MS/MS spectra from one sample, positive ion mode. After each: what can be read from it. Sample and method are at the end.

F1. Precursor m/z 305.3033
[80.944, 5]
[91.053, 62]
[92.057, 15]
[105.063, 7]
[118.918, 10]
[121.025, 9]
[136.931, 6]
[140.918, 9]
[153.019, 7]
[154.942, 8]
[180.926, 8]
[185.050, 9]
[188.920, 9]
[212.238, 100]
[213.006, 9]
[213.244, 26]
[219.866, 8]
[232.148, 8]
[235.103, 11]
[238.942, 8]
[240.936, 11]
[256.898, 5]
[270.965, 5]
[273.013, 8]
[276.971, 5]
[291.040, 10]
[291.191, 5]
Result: [M]+ of C21H38N; probably Benzododecinium, CCCCCCCCCCCC[N+](C)(C)Cc1ccccc1 or a near isomer. Class: Benzene and substituted derivatives. The selected precursor is its M+1 isotope peak. Retention time: 338 s.

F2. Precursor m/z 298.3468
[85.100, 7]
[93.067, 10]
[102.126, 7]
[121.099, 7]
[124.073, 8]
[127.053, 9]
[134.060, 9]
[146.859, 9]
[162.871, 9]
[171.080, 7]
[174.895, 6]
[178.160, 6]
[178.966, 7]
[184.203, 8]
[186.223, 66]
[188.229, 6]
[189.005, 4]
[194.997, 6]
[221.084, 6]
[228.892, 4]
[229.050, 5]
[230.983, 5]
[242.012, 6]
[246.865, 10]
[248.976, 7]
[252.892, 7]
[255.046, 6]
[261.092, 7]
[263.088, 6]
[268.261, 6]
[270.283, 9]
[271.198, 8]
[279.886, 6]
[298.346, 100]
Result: Tentative composition C20H44N+. Retention time: 349 s.

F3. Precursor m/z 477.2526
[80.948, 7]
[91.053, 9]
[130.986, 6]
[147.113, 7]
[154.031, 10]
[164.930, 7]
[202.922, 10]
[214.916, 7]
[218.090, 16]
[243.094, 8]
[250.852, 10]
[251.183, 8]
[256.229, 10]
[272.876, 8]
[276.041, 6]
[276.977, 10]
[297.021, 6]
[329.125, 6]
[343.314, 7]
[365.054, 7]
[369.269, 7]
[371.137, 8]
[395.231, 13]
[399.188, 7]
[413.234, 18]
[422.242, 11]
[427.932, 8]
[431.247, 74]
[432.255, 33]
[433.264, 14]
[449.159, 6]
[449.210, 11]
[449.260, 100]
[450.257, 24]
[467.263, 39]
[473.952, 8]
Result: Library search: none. No formula scored well. Precursor loses CH2O2 to 431.247, CH2O2 + H2O to 413.234. Retention time: 349 s.

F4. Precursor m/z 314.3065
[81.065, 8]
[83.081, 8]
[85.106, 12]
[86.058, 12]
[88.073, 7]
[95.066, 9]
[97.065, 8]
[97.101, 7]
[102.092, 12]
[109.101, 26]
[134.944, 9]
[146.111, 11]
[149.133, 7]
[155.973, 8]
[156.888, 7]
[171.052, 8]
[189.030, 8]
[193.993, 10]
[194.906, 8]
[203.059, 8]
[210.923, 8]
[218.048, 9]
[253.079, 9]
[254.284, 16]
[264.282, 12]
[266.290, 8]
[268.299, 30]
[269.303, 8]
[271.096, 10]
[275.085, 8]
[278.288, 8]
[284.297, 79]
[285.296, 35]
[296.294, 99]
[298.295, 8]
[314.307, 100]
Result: Likely formula C19H39NO2 ([M+H]+, ion C19H40NO2+). Retention time: 354 s.

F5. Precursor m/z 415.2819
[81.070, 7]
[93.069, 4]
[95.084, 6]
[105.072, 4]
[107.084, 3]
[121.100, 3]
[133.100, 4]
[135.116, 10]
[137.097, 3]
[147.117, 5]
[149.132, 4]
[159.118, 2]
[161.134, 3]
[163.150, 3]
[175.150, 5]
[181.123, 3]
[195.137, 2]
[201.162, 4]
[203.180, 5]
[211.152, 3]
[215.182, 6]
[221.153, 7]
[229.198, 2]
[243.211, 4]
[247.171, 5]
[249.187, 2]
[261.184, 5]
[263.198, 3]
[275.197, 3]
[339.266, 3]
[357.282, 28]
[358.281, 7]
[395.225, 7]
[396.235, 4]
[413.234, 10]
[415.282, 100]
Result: Composition C24H40NaO4+; not identified further. Retention time: 358 s.

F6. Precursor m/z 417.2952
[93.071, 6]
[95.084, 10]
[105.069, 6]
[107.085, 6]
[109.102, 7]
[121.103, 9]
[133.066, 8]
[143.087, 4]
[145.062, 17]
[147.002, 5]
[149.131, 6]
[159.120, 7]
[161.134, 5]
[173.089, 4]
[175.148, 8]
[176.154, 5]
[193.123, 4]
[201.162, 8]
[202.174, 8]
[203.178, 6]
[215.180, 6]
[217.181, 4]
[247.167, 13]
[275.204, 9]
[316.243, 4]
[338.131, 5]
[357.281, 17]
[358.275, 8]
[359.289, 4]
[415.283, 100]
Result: Tentative composition C21H41N2O6+. This scan alone may not settle the call. Retention time: 360 s.

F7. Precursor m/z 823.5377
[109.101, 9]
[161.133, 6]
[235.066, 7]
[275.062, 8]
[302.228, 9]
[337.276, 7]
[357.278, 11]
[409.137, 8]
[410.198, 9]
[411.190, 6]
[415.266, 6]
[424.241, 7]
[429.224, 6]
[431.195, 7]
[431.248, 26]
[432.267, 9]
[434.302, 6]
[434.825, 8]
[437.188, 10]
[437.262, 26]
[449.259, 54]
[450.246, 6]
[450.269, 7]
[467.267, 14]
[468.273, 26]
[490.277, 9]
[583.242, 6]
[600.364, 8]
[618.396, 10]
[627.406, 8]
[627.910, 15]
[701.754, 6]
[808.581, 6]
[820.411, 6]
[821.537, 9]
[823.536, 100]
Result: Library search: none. No formula scored well. Low-mass fragments fit 161.133 C12H17+, 109.101 C8H13+. Retention time: 361 s.

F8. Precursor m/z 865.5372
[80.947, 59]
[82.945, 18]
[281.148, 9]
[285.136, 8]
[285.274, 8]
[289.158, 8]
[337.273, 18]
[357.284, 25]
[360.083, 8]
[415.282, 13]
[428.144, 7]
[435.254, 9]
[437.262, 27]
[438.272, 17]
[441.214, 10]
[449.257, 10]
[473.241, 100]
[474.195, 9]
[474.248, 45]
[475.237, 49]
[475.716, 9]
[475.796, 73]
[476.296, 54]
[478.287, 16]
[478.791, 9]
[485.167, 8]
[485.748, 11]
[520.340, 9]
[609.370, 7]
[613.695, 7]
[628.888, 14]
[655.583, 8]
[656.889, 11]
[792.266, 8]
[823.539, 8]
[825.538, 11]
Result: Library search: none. No formula scored well. Retention time: 361 s.

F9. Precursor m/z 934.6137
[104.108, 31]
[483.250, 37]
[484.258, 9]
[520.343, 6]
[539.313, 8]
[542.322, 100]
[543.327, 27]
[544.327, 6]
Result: Tentative composition C50H90NNaO11P+. This ion alone may not settle the call. Retention time: 363 s.

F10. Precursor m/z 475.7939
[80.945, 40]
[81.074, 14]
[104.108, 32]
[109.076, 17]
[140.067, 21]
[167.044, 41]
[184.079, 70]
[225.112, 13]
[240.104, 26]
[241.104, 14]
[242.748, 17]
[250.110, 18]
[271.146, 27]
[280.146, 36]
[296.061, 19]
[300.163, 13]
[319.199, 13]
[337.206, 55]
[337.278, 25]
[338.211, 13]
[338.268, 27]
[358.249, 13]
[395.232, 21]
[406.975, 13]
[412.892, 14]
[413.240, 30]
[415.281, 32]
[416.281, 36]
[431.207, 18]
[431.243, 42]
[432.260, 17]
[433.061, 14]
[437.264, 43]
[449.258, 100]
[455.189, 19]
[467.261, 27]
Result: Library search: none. No formula scored well. Low-mass fragments fit 109.076 C6H9N2+, 104.108 C5H14NO+. Often a marker: 104.108 (choline); isomers are possible. Retention time: 363 s.

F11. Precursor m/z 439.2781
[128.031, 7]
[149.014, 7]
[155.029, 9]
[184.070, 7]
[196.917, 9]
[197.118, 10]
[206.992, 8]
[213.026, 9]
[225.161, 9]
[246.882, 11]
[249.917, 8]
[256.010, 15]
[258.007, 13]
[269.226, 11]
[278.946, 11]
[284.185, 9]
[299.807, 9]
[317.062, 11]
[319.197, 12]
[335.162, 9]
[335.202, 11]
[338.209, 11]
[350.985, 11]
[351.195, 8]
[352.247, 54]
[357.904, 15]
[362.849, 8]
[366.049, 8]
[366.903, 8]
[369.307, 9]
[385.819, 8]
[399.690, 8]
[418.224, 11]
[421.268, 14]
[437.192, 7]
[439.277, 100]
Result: Tentative composition C21H40N2NaO6+. This scan alone may not settle the call. Retention time: 363 s.

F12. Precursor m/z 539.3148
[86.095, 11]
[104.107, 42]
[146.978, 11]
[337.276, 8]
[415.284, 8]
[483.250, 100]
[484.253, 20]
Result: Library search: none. No formula scored well. Precursor loses C4H8 to 483.250. Low-mass fragments fit 104.107 C5H14NO+, 86.095 C5H12N+. Often a marker: 104.107 (choline); isomers are possible. Retention time: 364 s.

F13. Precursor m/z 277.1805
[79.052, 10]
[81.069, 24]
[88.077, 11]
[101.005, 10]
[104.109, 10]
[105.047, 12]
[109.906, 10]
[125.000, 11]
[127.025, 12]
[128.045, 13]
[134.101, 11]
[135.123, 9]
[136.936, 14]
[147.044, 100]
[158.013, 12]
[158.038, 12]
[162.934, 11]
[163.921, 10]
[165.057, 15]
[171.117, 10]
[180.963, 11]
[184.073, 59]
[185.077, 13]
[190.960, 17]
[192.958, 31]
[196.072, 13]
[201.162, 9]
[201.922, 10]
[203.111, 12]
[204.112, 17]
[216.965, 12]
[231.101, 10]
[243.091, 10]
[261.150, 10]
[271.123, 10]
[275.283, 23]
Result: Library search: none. No formula scored well. Low-mass fragments fit 171.117 C13H15+, 81.069 C6H9+. Retention time: 364 s.

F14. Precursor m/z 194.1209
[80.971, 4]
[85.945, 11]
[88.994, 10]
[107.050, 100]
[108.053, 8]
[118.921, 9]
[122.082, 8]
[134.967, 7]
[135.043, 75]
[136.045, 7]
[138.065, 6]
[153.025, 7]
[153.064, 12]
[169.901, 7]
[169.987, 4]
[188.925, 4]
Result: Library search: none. No formula scored well. Retention time: 366 s.

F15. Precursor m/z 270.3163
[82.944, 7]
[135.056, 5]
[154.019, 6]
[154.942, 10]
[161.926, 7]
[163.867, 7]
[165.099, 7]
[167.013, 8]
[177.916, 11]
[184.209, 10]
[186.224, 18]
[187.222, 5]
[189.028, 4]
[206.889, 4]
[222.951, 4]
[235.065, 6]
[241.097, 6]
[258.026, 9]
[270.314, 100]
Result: Composition C18H40N+; not identified further. This scan alone may not settle the call. Retention time: 369 s.

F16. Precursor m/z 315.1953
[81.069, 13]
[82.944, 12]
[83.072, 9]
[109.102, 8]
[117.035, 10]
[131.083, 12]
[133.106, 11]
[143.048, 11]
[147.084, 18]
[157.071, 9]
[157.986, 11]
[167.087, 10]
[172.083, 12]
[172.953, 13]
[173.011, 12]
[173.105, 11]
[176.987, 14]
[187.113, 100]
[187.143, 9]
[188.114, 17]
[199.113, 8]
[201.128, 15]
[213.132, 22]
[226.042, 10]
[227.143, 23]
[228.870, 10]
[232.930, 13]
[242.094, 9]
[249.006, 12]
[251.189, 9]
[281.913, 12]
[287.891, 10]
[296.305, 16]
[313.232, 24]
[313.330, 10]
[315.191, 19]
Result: Composition C20H27O3+; not identified further. Some main peaks are unassigned, so the spectrum may be mixed. Retention time: 370 s.

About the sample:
Sample origin: Bacteroides dorei
Instrument: maXis
Study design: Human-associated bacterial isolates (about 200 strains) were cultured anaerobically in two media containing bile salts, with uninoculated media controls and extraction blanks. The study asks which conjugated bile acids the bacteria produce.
Material: bacterial culture
Strain: Bacteroides dorei CL02T00C15
Medium: fecal culture medium with bile salts
Time: 72 h anaerobic incubation
Extract: methanol
Method: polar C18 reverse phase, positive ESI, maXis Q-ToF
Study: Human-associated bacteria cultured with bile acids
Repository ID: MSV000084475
